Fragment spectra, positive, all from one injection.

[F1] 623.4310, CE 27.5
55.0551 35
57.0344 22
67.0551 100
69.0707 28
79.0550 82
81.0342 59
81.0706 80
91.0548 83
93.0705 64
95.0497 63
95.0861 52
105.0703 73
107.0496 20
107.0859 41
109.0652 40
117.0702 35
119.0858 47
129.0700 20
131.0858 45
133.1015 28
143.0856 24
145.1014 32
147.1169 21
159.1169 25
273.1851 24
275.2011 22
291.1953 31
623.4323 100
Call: Tentative composition C39H59O6+. Confidence 0.79.
Peak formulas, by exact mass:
  55.0551 C4H7+
  57.0344 C3H5O+
  67.0551 C5H7+
  69.0707 C5H9+
  79.0550 C6H7+
  81.0342 C5H5O+
  81.0706 C6H9+
  91.0548 C7H7+
  93.0705 C7H9+
  95.0497 C6H7O+
  95.0861 C7H11+
  105.0703 C8H9+
  107.0496 C7H7O+
  107.0859 C8H11+
  109.0652 C7H9O+
  117.0702 C9H9+
  119.0858 C9H11+
  129.0700 C10H9+
  131.0858 C10H11+
  133.1015 C10H13+
  143.0856 C11H11+
  145.1014 C11H13+
  147.1169 C11H15+
  159.1169 C12H15+
  273.1851 C18H25O2+
  275.2011 C18H27O2+
  291.1953 C18H27O3+
  623.4323 precursor

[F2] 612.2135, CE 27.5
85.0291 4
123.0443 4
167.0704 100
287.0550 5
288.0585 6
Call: C24H38NO17+; most likely C24H34O17 as [M+NH4]+. No structure assigned. Confidence 0.74.
Peak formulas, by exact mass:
  85.0291 C4H5O2+
  123.0443 C7H7O2+
  167.0704 C9H11O3+
  287.0550 C15H11O6+

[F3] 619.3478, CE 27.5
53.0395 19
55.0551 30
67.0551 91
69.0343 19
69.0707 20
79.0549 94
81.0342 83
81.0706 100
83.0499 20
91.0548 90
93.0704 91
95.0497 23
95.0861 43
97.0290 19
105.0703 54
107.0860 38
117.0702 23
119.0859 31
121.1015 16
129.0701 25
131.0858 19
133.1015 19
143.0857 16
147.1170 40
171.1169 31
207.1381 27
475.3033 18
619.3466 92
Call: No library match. No confident formula. By mass alone: 171.1169 C13H15+, 147.1170 C11H15+, 143.0857 C11H11+, 133.1015 C10H13+, 131.0858 C10H11+, 129.0701 C10H9+, 121.1015 C9H13+, 119.0859 C9H11+, 117.0702 C9H9+, 107.0860 C8H11+, 105.0703 C8H9+, 97.0290 C5H5O2+, 95.0861 C7H11+, 95.0497 C6H7O+, 93.0704 C7H9+, 91.0548 C7H7+.

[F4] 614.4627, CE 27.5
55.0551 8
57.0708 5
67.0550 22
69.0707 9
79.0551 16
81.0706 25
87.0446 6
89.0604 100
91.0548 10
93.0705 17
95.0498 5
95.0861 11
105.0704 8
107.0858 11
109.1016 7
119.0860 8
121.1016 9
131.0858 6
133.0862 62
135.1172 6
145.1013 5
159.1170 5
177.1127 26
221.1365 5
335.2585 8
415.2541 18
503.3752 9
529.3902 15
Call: C34H64NO8+; most likely C34H60O8 as [M+NH4]+. No structure assigned. Confidence 0.77.
Peak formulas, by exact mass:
  55.0551 C4H7+
  57.0708 C4H9+
  67.0550 C5H7+
  69.0707 C5H9+
  79.0551 C6H7+
  81.0706 C6H9+
  87.0446 C4H7O2+
  91.0548 C7H7+
  93.0705 C7H9+
  95.0498 C6H7O+
  95.0861 C7H11+
  105.0704 C8H9+
  107.0858 C8H11+
  109.1016 C8H13+
  119.0860 C9H11+
  121.1016 C9H13+
  131.0858 C10H11+
  135.1172 C10H15+
  145.1013 C11H13+
  159.1170 C12H15+
  335.2585 C21H35O3+
  503.3752 C31H51O5+
  529.3902 C33H53O5+ loss of CH11NO3

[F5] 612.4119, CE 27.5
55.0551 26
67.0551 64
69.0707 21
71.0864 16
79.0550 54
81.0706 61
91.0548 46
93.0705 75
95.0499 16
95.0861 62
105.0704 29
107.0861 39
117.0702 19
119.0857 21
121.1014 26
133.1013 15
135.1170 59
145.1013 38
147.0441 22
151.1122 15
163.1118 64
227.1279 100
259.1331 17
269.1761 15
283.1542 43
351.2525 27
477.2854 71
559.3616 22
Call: C33H58NO9+; most likely C33H54O9 as [M+NH4]+. No structure assigned. Confidence 0.76.
Peak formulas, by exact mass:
  55.0551 C4H7+
  67.0551 C5H7+
  69.0707 C5H9+
  71.0864 C5H11+
  79.0550 C6H7+
  81.0706 C6H9+
  91.0548 C7H7+
  93.0705 C7H9+
  95.0499 C6H7O+
  95.0861 C7H11+
  105.0704 C8H9+
  107.0861 C8H11+
  117.0702 C9H9+
  119.0857 C9H11+
  121.1014 C9H13+
  133.1013 C10H13+
  135.1170 C10H15+
  145.1013 C11H13+
  147.0441 C9H7O2+
  151.1122 C10H15O+
  163.1118 C11H15O+
  227.1279 C12H19O4+
  259.1331 C16H19O3+
  269.1761 C15H25O4+
  283.1542 C15H23O5+
  351.2525 C21H35O4+

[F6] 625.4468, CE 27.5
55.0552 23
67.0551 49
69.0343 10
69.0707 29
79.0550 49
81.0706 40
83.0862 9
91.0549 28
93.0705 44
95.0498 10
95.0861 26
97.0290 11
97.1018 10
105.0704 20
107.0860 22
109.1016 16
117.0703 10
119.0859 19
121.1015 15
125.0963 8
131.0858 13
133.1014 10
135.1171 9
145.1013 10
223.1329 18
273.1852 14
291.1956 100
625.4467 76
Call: Tentative composition C39H61O6+. Confidence 0.56.
Peak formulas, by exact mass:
  55.0552 C4H7+
  67.0551 C5H7+
  69.0343 C4H5O+
  69.0707 C5H9+
  79.0550 C6H7+
  81.0706 C6H9+
  83.0862 C6H11+
  91.0549 C7H7+
  93.0705 C7H9+
  95.0498 C6H7O+
  95.0861 C7H11+
  97.0290 C5H5O2+
  97.1018 C7H13+
  105.0704 C8H9+
  107.0860 C8H11+
  109.1016 C8H13+
  117.0703 C9H9+
  119.0859 C9H11+
  121.1015 C9H13+
  125.0963 C8H13O+
  131.0858 C10H11+
  133.1014 C10H13+
  135.1171 C10H15+
  145.1013 C11H13+
  223.1329 C13H19O3+
  273.1852 C18H25O2+
  291.1956 C18H27O3+
  625.4467 precursor

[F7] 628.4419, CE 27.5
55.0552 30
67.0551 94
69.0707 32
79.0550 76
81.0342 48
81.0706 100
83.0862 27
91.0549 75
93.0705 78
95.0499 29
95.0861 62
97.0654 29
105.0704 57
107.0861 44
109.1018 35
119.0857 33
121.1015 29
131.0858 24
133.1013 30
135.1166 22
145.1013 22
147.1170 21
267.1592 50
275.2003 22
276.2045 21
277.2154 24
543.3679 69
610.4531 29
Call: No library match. No confident formula. By mass alone: 147.1170 C11H15+, 145.1013 C11H13+, 135.1166 C10H15+, 133.1013 C10H13+, 131.0858 C10H11+, 121.1015 C9H13+, 119.0857 C9H11+, 109.1018 C8H13+, 107.0861 C8H11+, 105.0704 C8H9+, 97.0654 C6H9O+, 95.0861 C7H11+, 93.0705 C7H9+, 91.0549 C7H7+.

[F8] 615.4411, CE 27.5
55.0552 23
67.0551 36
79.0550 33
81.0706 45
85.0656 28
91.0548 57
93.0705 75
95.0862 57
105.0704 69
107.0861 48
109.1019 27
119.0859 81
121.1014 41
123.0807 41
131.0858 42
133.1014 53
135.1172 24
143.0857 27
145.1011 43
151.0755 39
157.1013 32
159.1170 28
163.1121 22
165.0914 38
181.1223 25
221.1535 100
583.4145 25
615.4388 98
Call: Tentative composition C41H59O4+. Confidence 0.64.
Peak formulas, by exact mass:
  55.0552 C4H7+
  67.0551 C5H7+
  79.0550 C6H7+
  81.0706 C6H9+
  85.0656 C5H9O+
  91.0548 C7H7+
  93.0705 C7H9+
  95.0862 C7H11+
  105.0704 C8H9+
  107.0861 C8H11+
  109.1019 C8H13+
  119.0859 C9H11+
  121.1014 C9H13+
  123.0807 C8H11O+
  131.0858 C10H11+
  133.1014 C10H13+
  135.1172 C10H15+
  143.0857 C11H11+
  145.1011 C11H13+
  151.0755 C9H11O2+
  157.1013 C12H13+
  159.1170 C12H15+
  163.1121 C11H15O+
  165.0914 C10H13O2+
  181.1223 C11H17O2+
  221.1535 C14H21O2+
  583.4145 C40H55O3+ loss of CH4O
  615.4388 precursor

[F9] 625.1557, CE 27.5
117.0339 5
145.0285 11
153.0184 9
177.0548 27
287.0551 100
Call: Tentatively COc1cc(C=CC(=O)OCC2OC(Oc3cc(O)c4c(=O)cc(-c5ccc(O)c(O)c5)oc4c3)C(O)C(O)C2O)ccc1O or a related isomer (C31H28O14, [M+H]+). Class: Flavonoids. Confidence 0.52.
Structure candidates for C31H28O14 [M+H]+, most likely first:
  11% COc1cc(C=CC(=O)OCC2OC(Oc3cc(O)c4c(=O)cc(-c5ccc(O)c(O)c5)oc4c3)C(O)C(O)C2O)ccc1O
  89% something else
Peak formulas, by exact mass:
  117.0339 C8H5O+
  145.0285 C9H5O2+
  153.0184 C7H5O4+
  177.0548 C10H9O3+
  287.0551 C15H11O6+

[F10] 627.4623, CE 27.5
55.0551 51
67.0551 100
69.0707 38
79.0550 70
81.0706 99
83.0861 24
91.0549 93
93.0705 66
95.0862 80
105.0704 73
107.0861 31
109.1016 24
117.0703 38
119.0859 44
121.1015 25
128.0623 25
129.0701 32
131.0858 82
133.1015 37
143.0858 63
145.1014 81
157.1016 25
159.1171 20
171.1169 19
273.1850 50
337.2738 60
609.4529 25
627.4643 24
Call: Tentative composition C39H63O6+.
Peak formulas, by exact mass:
  55.0551 C4H7+
  67.0551 C5H7+
  69.0707 C5H9+
  79.0550 C6H7+
  81.0706 C6H9+
  83.0861 C6H11+
  91.0549 C7H7+
  93.0705 C7H9+
  95.0862 C7H11+
  105.0704 C8H9+
  107.0861 C8H11+
  109.1016 C8H13+
  117.0703 C9H9+
  119.0859 C9H11+
  121.1015 C9H13+
  128.0623 C10H8+•
  129.0701 C10H9+
  131.0858 C10H11+
  133.1015 C10H13+
  143.0858 C11H11+
  145.1014 C11H13+
  157.1016 C12H13+
  159.1171 C12H15+
  171.1169 C13H15+
  273.1850 C18H25O2+
  337.2738 C21H37O3+
  609.4529 C39H61O5+ loss of H2O
  627.4643 precursor

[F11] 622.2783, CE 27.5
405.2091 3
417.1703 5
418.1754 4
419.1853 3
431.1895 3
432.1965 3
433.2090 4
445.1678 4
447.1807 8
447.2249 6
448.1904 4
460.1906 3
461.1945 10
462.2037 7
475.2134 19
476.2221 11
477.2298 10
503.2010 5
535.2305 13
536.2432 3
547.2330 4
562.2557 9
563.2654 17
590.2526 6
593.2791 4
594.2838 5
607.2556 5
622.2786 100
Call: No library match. No confident formula. Neutral losses: CO to 594.2838, CH4O to 590.2526, C6H10O4 to 476.2221.

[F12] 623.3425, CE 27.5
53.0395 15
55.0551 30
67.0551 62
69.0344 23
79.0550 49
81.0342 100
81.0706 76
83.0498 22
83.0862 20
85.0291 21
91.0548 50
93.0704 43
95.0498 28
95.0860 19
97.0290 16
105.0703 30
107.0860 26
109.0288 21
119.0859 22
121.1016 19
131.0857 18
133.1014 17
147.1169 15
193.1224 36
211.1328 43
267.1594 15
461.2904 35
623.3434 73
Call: Tentative composition C33H51O11+. Confidence 0.56.
Peak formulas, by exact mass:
  53.0395 C4H5+
  55.0551 C4H7+
  67.0551 C5H7+
  69.0344 C4H5O+
  79.0550 C6H7+
  81.0342 C5H5O+
  81.0706 C6H9+
  83.0498 C5H7O+
  83.0862 C6H11+
  85.0291 C4H5O2+
  91.0548 C7H7+
  93.0704 C7H9+
  95.0498 C6H7O+
  95.0860 C7H11+
  97.0290 C5H5O2+
  105.0703 C8H9+
  107.0860 C8H11+
  109.0288 C6H5O2+
  119.0859 C9H11+
  121.1016 C9H13+
  131.0857 C10H11+
  133.1014 C10H13+
  147.1169 C11H15+
  193.1224 C12H17O2+
  211.1328 C12H19O3+
  267.1594 C15H23O4+
  461.2904 C27H41O6+
  623.3434 precursor

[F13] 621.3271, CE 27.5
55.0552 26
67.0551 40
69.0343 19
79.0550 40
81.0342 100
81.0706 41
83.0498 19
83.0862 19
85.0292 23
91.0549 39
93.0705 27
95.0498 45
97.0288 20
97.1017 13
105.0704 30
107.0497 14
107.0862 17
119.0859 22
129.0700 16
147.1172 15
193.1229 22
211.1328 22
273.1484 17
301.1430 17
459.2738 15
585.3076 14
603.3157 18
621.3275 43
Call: Tentative composition C33H49O11+. Confidence 0.77.
Peak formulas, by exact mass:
  55.0552 C4H7+
  67.0551 C5H7+
  69.0343 C4H5O+
  79.0550 C6H7+
  81.0342 C5H5O+
  81.0706 C6H9+
  83.0498 C5H7O+
  83.0862 C6H11+
  85.0292 C4H5O2+
  91.0549 C7H7+
  93.0705 C7H9+
  95.0498 C6H7O+
  97.0288 C5H5O2+
  97.1017 C7H13+
  105.0704 C8H9+
  107.0497 C7H7O+
  107.0862 C8H11+
  119.0859 C9H11+
  129.0700 C10H9+
  147.1172 C11H15+
  193.1229 C12H17O2+
  211.1328 C12H19O3+
  273.1484 C17H21O3+
  301.1430 C18H21O4+
  459.2738 C27H39O6+
  585.3076 C33H45O9+ loss of 2 H2O
  603.3157 C33H47O10+ loss of H2O
  621.3275 precursor

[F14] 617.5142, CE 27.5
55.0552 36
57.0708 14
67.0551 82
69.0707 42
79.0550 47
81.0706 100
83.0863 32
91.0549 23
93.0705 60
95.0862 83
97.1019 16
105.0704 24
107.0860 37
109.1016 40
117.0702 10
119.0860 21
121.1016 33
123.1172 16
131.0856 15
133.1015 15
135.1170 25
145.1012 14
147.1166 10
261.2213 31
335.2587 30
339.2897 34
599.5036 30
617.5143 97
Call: Tentative composition C39H69O5+.
Peak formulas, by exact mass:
  55.0552 C4H7+
  57.0708 C4H9+
  67.0551 C5H7+
  69.0707 C5H9+
  79.0550 C6H7+
  81.0706 C6H9+
  83.0863 C6H11+
  91.0549 C7H7+
  93.0705 C7H9+
  95.0862 C7H11+
  97.1019 C7H13+
  105.0704 C8H9+
  107.0860 C8H11+
  109.1016 C8H13+
  117.0702 C9H9+
  119.0860 C9H11+
  121.1016 C9H13+
  123.1172 C9H15+
  131.0856 C10H11+
  133.1015 C10H13+
  135.1170 C10H15+
  145.1012 C11H13+
  147.1166 C11H15+
  261.2213 C18H29O+
  335.2587 C21H35O3+
  339.2897 C21H39O3+
  599.5036 C39H67O4+ loss of H2O
  617.5143 precursor

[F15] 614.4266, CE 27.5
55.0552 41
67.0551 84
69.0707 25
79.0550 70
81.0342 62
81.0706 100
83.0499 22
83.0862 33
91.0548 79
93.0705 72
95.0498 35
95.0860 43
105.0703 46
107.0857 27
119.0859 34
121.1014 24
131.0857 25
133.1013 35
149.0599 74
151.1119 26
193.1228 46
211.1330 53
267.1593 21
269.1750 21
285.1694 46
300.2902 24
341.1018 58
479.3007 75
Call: Tentative composition C33H60NO9+. Confidence 0.81.
Peak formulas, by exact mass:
  55.0552 C4H7+
  67.0551 C5H7+
  69.0707 C5H9+
  79.0550 C6H7+
  81.0342 C5H5O+
  81.0706 C6H9+
  83.0499 C5H7O+
  83.0862 C6H11+
  91.0548 C7H7+
  93.0705 C7H9+
  95.0498 C6H7O+
  95.0860 C7H11+
  105.0703 C8H9+
  107.0857 C8H11+
  119.0859 C9H11+
  121.1014 C9H13+
  131.0857 C10H11+
  133.1013 C10H13+
  149.0599 C9H9O2+
  151.1119 C10H15O+
  193.1228 C12H17O2+
  211.1330 C12H19O3+
  267.1593 C15H23O4+
  269.1750 C15H25O4+
  285.1694 C15H25O5+
  300.2902 C18H38NO2+

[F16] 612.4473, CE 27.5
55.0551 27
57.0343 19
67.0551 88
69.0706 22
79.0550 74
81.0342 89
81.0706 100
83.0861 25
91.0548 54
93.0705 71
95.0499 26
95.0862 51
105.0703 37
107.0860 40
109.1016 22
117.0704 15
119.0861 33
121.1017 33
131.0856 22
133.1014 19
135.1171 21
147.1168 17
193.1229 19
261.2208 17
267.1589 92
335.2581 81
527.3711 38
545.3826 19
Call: C34H62NO8+; most likely C34H58O8 as [M+NH4]+. No structure assigned. Confidence 0.81.
Peak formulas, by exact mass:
  55.0551 C4H7+
  57.0343 C3H5O+
  67.0551 C5H7+
  69.0706 C5H9+
  79.0550 C6H7+
  81.0342 C5H5O+
  81.0706 C6H9+
  83.0861 C6H11+
  91.0548 C7H7+
  93.0705 C7H9+
  95.0499 C6H7O+
  95.0862 C7H11+
  105.0703 C8H9+
  107.0860 C8H11+
  109.1016 C8H13+
  117.0704 C9H9+
  119.0861 C9H11+
  121.1017 C9H13+
  131.0856 C10H11+
  133.1014 C10H13+
  135.1171 C10H15+
  147.1168 C11H15+
  193.1229 C12H17O2+
  261.2208 C18H29O+
  267.1589 C15H23O4+
  335.2581 C21H35O3+

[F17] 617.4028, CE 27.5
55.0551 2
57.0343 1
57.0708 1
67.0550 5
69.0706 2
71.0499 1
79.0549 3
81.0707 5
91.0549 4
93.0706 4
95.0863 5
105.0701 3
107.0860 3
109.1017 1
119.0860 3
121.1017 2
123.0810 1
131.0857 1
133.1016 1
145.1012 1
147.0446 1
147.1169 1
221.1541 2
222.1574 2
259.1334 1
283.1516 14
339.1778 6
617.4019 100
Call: C34H58NaO8+; most likely C34H58O8 as [M+Na]+. No structure assigned. Confidence 0.77.
Peak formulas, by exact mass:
  55.0551 C4H7+
  57.0343 C3H5O+
  57.0708 C4H9+
  67.0550 C5H7+
  69.0706 C5H9+
  71.0499 C4H7O+
  79.0549 C6H7+
  81.0707 C6H9+
  91.0549 C7H7+
  93.0706 C7H9+
  95.0863 C7H11+
  105.0701 C8H9+
  107.0860 C8H11+
  109.1017 C8H13+
  119.0860 C9H11+
  121.1017 C9H13+
  123.0810 C8H11O+
  131.0857 C10H11+
  133.1016 C10H13+
  145.1012 C11H13+
  147.0446 C9H7O2+
  147.1169 C11H15+
  221.1541 C14H21O2+
  259.1334 C16H19O3+
  283.1516 C13H24NaO5+
  339.1778 C16H28NaO6+
  617.4019 precursor

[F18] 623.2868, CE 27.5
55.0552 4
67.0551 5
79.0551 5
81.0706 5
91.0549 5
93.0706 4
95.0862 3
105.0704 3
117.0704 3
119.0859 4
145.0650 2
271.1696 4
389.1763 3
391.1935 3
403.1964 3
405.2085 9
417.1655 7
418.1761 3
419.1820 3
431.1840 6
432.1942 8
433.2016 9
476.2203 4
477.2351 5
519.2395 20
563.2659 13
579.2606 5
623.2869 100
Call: Tentative composition C36H39N4O6+. Confidence 0.51.
Peak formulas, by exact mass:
  55.0552 C4H7+
  67.0551 C5H7+
  79.0551 C6H7+
  81.0706 C6H9+
  91.0549 C7H7+
  93.0706 C7H9+
  95.0862 C7H11+
  105.0704 C8H9+
  117.0704 C9H9+
  119.0859 C9H11+
  145.0650 C10H9O+
  271.1696 C18H23O2+
  405.2085 C27H25N4+
  417.1655 C33H21+
  418.1761 C24H24N3O4+
  431.1840 C25H25N3O4+•
  519.2395 C32H31N4O3+
  563.2659 C34H35N4O4+ loss of C2H4O2
  579.2606 C34H35N4O5+ loss of C2H4O
  623.2869 precursor

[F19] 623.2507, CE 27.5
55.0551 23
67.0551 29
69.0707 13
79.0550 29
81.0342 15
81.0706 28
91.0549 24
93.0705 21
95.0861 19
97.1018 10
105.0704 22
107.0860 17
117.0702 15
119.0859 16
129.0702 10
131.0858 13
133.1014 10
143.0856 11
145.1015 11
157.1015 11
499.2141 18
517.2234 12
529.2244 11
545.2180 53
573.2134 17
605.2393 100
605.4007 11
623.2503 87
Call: C35H35N4O7+; most likely C35H34N4O7 as [M+H]+. No structure assigned. Confidence 0.81.
Peak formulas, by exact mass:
  55.0551 C4H7+
  67.0551 C5H7+
  69.0707 C5H9+
  79.0550 C6H7+
  81.0342 C5H5O+
  81.0706 C6H9+
  91.0549 C7H7+
  93.0705 C7H9+
  95.0861 C7H11+
  97.1018 C7H13+
  105.0704 C8H9+
  107.0860 C8H11+
  117.0702 C9H9+
  119.0859 C9H11+
  129.0702 C10H9+
  131.0858 C10H11+
  133.1014 C10H13+
  143.0856 C11H11+
  145.1015 C11H13+
  157.1015 C12H13+
  499.2141 C32H27N4O2+
  545.2180 C33H29N4O4+ loss of C2H6O3
  573.2134 C34H29N4O5+ loss of CH6O2
  605.2393 C35H33N4O6+ loss of H2O
  623.2503 precursor

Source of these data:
Study organism: Toxicodendron succedaneum
Instrument: Q Exactive
Dataset: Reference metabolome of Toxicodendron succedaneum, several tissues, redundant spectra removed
